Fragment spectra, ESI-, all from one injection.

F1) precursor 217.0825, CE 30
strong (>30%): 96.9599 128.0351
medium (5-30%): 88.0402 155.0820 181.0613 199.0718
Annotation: Ion formula C8H13N2O5-; adduct and structure open. Class: Carboxylic acids and derivatives. The spectrum may be mixed. tR 0.9 min.
Fragment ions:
  199.0718 C8H11N2O4-
  181.0613 C8H9N2O3-
  155.0820 C7H11N2O2-
  128.0351 C5H6NO3-
  88.0402 C3H6NO2-

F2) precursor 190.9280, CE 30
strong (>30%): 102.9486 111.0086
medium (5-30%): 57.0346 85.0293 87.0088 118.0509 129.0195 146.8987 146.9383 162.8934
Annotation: Reads as inorganic or metal-containing ion. tR 0.9 min.

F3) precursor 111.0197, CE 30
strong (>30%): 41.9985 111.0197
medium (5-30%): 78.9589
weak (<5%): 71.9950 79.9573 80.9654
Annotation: Ion C4H3N2O2-, likely [M-H]- of C4H4N2O2; structure open. This scan alone may not settle the call. tR 0.9 min.
Candidates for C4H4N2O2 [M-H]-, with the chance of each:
  Uracil, O=c1cc[nH]c(=O)[nH]1: 9%
  5-methylimidazole-2,4-dione, CC1=NC(=O)NC1=O: 6%
  something else: 85%
Fragment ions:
  111.0197 C4H3N2O2- precursor
  41.9985 CNO-

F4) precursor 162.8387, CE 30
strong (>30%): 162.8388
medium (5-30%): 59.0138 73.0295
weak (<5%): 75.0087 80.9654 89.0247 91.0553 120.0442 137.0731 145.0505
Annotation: No annotation. tR 0.9 min.

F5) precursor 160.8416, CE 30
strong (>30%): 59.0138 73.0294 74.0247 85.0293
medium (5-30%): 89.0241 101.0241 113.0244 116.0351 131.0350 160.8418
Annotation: No confident match or formula. The spectrum may be mixed. tR 0.9 min.

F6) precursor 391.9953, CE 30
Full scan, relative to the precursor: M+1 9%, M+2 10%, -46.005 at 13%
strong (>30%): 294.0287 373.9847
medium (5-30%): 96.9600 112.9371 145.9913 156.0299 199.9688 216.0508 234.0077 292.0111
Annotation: Best ion formula, uncertain: C9H14NO12S2-. tR 1.0 min.
Fragment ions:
  373.9847 C9H12NO11S2-
  294.0287 C9H12NO8S-
  234.0077 C7H8NO6S-
  216.0508 C8H10NO6-
  156.0299 C6H6NO4-
  145.9913 C4H4NO3S-
  112.9371 HO3S2-
  96.9600 HO4S-

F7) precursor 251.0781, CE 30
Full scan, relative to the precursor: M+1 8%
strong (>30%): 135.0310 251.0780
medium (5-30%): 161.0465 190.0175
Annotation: [M-H]- of C10H12N4O4; best candidate, uncertain: Deoxyinosine, O=c1[nH]cnc2c1ncn2C1CC(O)C(CO)O1. Class: Purine nucleosides. tR 1.0 min.
Candidates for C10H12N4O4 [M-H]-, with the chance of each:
  Deoxyinosine, O=c1[nH]cnc2c1ncn2C1CC(O)C(CO)O1: 60%
  1-[4-hydroxy-5-(hydroxymethyl)oxolan-2-yl]-7H-purin-6-one, O=c1c2[nH]cnc2ncn1C1CC(O)C(CO)O1: 3%
  something else: 37%
Fragment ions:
  251.0780 C10H11N4O4- precursor
  161.0465 C7H5N4O-
  135.0310 C5H3N4O-

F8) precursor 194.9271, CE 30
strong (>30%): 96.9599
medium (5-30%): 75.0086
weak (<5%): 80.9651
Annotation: Reads as inorganic or metal-containing ion. This scan alone may not settle the call. tR 1.0 min.

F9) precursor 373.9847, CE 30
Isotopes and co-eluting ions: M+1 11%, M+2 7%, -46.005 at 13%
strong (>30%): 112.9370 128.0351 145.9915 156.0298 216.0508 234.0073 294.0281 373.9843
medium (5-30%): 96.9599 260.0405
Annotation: Precursor loses SO3 to 294.0281. Formula candidates: C9H12NO11S2- (score 0.52, explains 92%). Assuming C9H12NO11S2-: main product ions: 294.0281 C9H12NO8S-, 260.0405 C9H10NO8-, 234.0073 C7H8NO6S-, 216.0508 C8H10NO6-, 156.0298 C6H6NO4-, 145.9915 C4H4NO3S-, 128.0351 C5H6NO3-, 112.9370 HO3S2-, 96.9599 HO4S-. tR 1.0 min.

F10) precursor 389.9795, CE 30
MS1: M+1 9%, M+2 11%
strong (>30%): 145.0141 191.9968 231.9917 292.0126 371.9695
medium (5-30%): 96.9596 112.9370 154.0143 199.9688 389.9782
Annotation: Best ion formula, uncertain: C9H12NO12S2-. tR 1.0 min.
Fragment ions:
  389.9782 C9H12NO12S2- precursor
  371.9695 C9H10NO11S2-
  292.0126 C9H10NO8S-
  231.9917 C7H6NO6S-
  191.9968 C5H6NO5S-
  154.0143 C6H4NO4-
  112.9370 HO3S2-
  96.9596 HO4S-

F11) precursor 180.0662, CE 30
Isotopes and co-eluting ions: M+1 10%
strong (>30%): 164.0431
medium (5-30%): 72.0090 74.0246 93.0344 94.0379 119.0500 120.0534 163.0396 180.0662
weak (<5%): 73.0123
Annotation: Ion formula C9H10NO3-; adduct and structure open. Much of the strong signal is not assigned to this ion. tR 1.0 min.

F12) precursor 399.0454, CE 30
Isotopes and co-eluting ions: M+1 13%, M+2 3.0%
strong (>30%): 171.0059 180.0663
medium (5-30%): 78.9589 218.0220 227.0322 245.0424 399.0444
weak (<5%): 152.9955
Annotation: [M-H]- of C9H22O13P2; best candidate, uncertain: bis(glycerophospho)glycerol, O=P(O)(OCC(O)CO)OCC(O)COP(=O)(O)OCC(O)CO. tR 1.0 min.
Candidates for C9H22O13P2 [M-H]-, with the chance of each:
  bis(glycerophospho)glycerol, O=P(O)(OCC(O)CO)OCC(O)COP(=O)(O)OCC(O)CO: 62%
  O=P(O)(OCC(O)CO)OP(=O)(OCC(O)CO)OCC(O)CO: 3%
  something else: 35%
Fragment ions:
  399.0444 C9H21O13P2- precursor
  245.0424 C6H14O8P-
  227.0322 C6H12O7P-
  171.0059 C3H8O6P-
  152.9955 C3H6O5P-
  78.9589 O3P-

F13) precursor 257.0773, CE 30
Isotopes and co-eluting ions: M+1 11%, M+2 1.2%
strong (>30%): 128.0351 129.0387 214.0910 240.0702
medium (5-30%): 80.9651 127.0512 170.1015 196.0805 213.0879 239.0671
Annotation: Ion formula C10H13N2O6-; adduct and structure open. Much of the strong signal is not assigned to this ion. tR 1.0 min.

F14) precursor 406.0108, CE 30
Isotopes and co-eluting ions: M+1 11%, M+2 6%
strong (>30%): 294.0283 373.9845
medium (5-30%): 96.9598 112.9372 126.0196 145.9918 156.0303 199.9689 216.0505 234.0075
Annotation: Precursor loses CH4O to 373.9845. Formula candidates: C10H16NO12S2- (score 0.83, explains 96%). Top candidate: [M-H]- of C10H17NO12S2. Assuming C10H16NO12S2-: assigned ions: 373.9845 C9H12NO11S2-, 294.0283 C9H12NO8S-, 234.0075 C7H8NO6S-, 216.0505 C8H10NO6-, 156.0303 C6H6NO4-, 145.9918 C4H4NO3S-, 126.0196 C5H4NO3-, 112.9372 HO3S2-, 96.9598 HO4S-. tR 1.0 min.

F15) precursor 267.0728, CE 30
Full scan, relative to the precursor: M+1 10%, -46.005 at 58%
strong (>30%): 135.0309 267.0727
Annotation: Best ion formula, uncertain: C10H11N4O5-. tR 1.0 min.
Fragment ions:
  267.0727 C10H11N4O5- precursor
  135.0309 C5H3N4O-

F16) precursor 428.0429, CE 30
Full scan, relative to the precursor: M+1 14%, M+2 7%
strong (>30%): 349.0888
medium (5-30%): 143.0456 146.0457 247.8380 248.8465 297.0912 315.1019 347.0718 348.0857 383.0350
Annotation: Ion C12H18N3O10S2-, likely [M-H]- of C12H19N3O10S2; structure open. Class: Carboxylic acids and derivatives. This scan alone may not settle the call. tR 1.0 min.
Candidates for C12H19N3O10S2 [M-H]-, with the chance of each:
  CC(=O)NC(CCC(=O)NC(CSS(=O)(=O)O)C(=O)NCC(=O)O)C(=O)O (in silico): 20%
  something else: 80%
Fragment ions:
  349.0888 C12H17N2O10-
  348.0857 C12H18N3O7S-
  347.0718 C12H15N2O10-
  146.0457 C5H8NO4-
  143.0456 C5H7N2O3-

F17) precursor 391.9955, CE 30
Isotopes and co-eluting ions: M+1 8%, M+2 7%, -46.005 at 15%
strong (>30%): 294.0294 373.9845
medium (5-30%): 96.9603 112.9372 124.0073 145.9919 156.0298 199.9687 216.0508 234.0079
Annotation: Best ion formula, uncertain: C9H14NO12S2-. tR 1.0 min.
Fragment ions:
  373.9845 C9H12NO11S2-
  234.0079 C7H8NO6S-
  216.0508 C8H10NO6-
  156.0298 C6H6NO4-
  145.9919 C4H4NO3S-
  124.0073 C2H6NO3S-
  112.9372 HO3S2-
  96.9603 HO4S-

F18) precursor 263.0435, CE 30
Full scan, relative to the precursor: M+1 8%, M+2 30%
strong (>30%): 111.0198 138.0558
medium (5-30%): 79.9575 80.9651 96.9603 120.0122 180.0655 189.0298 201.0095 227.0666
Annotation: [M+Cl]- of C9H12N2O5; best candidate, uncertain: deoxyuridine, O=c1ccn(C2CC(O)C(CO)O2)c(=O)[nH]1. tR 1.0 min.
Candidates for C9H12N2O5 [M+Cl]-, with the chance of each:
  deoxyuridine, O=c1ccn(C2CC(O)C(CO)O2)c(=O)[nH]1: 63%
  CC1OC(n2ccc(=O)[nH]c2=O)C(O)C1O: 15%
  O=c1ccn(C2COC(CO)C2O)c(=O)[nH]1: 3%
  O=c1ccn(C2OC(CO)C2CO)c(=O)[nH]1: 3%
  something else: 16%
Fragment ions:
  227.0666 C9H11N2O5-
  180.0655 C9H10NO3-
  138.0558 C7H8NO2-
  111.0198 C4H3N2O2-

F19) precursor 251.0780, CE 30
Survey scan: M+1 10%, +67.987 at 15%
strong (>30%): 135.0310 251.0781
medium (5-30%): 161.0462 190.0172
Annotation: [M-H]- of C10H12N4O4; best candidate, uncertain: Deoxyinosine, O=c1[nH]cnc2c1ncn2C1CC(O)C(CO)O1. Class: Purine nucleosides. tR 1.0 min.
Candidates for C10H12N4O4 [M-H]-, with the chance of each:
  Deoxyinosine, O=c1[nH]cnc2c1ncn2C1CC(O)C(CO)O1: 60%
  1-[4-hydroxy-5-(hydroxymethyl)oxolan-2-yl]-7H-purin-6-one, O=c1c2[nH]cnc2ncn1C1CC(O)C(CO)O1: 3%
  something else: 37%
Fragment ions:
  251.0781 C10H11N4O4- precursor
  161.0462 C7H5N4O-
  135.0310 C5H3N4O-

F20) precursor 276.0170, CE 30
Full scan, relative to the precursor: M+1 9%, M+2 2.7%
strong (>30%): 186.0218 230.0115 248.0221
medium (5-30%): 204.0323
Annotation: Best ion formula, uncertain: C9H10NO7S-. tR 1.1 min.
Fragment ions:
  248.0221 C8H10NO6S-
  230.0115 C8H8NO5S-
  204.0323 C7H10NO4S-
  186.0218 C7H8NO3S-

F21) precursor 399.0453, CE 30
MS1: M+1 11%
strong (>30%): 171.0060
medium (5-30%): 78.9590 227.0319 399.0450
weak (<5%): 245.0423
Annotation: [M-H]- of C9H22O13P2; best candidate, uncertain: bis(glycerophospho)glycerol, O=P(O)(OCC(O)CO)OCC(O)COP(=O)(O)OCC(O)CO. tR 1.1 min.
Candidates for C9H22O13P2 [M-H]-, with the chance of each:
  bis(glycerophospho)glycerol, O=P(O)(OCC(O)CO)OCC(O)COP(=O)(O)OCC(O)CO: 64%
  O=P(O)(OCC(O)CO)OP(=O)(OCC(O)CO)OCC(O)CO: 3%
  something else: 33%
Fragment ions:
  399.0450 C9H21O13P2- precursor
  245.0423 C6H14O8P-
  227.0319 C6H12O7P-
  171.0060 C3H8O6P-
  78.9590 O3P-

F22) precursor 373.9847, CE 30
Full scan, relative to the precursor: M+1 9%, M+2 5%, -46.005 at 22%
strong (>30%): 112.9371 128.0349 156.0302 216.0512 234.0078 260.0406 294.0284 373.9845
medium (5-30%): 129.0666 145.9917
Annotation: Precursor loses SO3 to 294.0284. Formula candidates: C9H12NO11S2- (score 0.15, explains 87%). tR 1.1 min.

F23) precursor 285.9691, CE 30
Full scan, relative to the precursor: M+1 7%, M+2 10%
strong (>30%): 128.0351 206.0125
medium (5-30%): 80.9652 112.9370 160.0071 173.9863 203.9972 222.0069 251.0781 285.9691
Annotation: Precursor loses SO3 to 206.0125. Formula candidates: C6H8NO8S2- (score 0.70, explains 87%). Top candidate: [M-H]- of C6H9NO8S2. Assuming C6H8NO8S2-: peaks explained: 222.0069 C6H8NO6S-, 206.0125 C6H8NO5S-, 203.9972 C6H6NO5S-, 173.9863 C5H4NO4S-, 160.0071 C5H6NO3S-, 128.0351 C5H6NO3-, 112.9370 HO3S2-, 80.9652 HO3S-. tR 1.1 min.

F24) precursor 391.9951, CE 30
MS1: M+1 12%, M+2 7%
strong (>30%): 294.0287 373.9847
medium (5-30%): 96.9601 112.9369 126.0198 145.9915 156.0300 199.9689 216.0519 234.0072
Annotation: Best ion formula, uncertain: C9H14NO12S2-. tR 1.1 min.
Fragment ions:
  373.9847 C9H12NO11S2-
  294.0287 C9H12NO8S-
  234.0072 C7H8NO6S-
  216.0519 C8H10NO6-
  156.0300 C6H6NO4-
  145.9915 C4H4NO3S-
  126.0198 C5H4NO3-
  112.9369 HO3S2-
  96.9601 HO4S-

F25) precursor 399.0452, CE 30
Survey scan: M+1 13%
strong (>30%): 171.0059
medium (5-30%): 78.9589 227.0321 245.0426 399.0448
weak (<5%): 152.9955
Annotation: [M-H]- of C9H22O13P2; best candidate, uncertain: bis(glycerophospho)glycerol, O=P(O)(OCC(O)CO)OCC(O)COP(=O)(O)OCC(O)CO. tR 1.1 min.
Candidates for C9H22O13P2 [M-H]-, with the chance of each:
  bis(glycerophospho)glycerol, O=P(O)(OCC(O)CO)OCC(O)COP(=O)(O)OCC(O)CO: 64%
  O=P(O)(OCC(O)CO)OP(=O)(OCC(O)CO)OCC(O)CO: 3%
  something else: 33%
Fragment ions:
  399.0448 C9H21O13P2- precursor
  245.0426 C6H14O8P-
  227.0321 C6H12O7P-
  171.0059 C3H8O6P-
  152.9955 C3H6O5P-
  78.9589 O3P-

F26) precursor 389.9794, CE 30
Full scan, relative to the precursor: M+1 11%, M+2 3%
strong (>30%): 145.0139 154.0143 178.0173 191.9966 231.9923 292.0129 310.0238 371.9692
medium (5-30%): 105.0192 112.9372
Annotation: Best ion formula, uncertain: C9H12NO12S2-. This scan alone may not settle the call. tR 1.1 min.
Fragment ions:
  371.9692 C9H10NO11S2-
  310.0238 C9H12NO9S-
  292.0129 C9H10NO8S-
  231.9923 C7H6NO6S-
  191.9966 C5H6NO5S-
  178.0173 C5H8NO4S-
  154.0143 C6H4NO4-
  112.9372 HO3S2-
  105.0192 C3H5O4-

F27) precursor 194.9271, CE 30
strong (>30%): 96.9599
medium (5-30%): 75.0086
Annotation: Reads as inorganic or metal-containing ion. This scan alone may not settle the call. tR 1.2 min.

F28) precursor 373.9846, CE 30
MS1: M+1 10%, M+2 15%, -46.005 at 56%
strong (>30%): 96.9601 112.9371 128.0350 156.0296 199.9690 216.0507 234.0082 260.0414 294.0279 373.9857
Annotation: Precursor loses SO3 to 294.0279. tR 1.2 min.

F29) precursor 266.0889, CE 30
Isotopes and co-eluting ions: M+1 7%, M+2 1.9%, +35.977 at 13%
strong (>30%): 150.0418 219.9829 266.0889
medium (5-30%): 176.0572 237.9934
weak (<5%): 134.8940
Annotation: [M-H]- of C10H13N5O4; best candidate, uncertain: 2'-Deoxyguanosine, N=c1nc(O)c2ncn(C3CC(O)C(CO)O3)c2[nH]1. Class: Purine nucleosides. tR 1.2 min.
Candidates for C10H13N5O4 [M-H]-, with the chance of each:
  2'-Deoxyguanosine, N=c1nc(O)c2ncn(C3CC(O)C(CO)O3)c2[nH]1: 65%
  O=c1[nH]c(NC2CC(O)C(CO)O2)nc2nc[nH]c12: 6%
  something else: 29%
Fragment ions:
  266.0889 C10H12N5O4- precursor
  176.0572 C7H6N5O-
  150.0418 C5H4N5O-

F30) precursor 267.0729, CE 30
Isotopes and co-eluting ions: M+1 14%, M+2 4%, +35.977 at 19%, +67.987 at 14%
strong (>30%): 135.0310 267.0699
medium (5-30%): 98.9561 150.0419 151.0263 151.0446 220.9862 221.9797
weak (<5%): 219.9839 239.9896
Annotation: Precursor loses C5H8O4 to 135.0310. tR 1.2 min.

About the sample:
Organism or sample type: Mus musculus
Acquired on: Thermo Orbitrap Exploris 120
Time: 8 weeks
Extract: 80% methanol-water
Strain: C57BL/6J
Material: ileal contents
Dose: 0 mg/kg
Treatment: saline control (gavage)
Data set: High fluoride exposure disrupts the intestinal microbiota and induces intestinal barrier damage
